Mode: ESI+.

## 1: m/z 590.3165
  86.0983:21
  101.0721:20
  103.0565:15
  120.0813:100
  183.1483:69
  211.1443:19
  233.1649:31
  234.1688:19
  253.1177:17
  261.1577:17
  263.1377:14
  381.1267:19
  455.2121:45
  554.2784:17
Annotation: Fragments with one fitting formula: 101.0721 C4H9N2O+, 86.0983 C5H12N+. Formula: undetermined. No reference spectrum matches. RT = 285 s

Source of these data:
Source given for the study: environmental samples
Instrument: maXis
Preparation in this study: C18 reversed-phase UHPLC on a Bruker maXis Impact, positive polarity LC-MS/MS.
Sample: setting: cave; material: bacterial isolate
Project: Cave Bacteria Metabolic Profiling
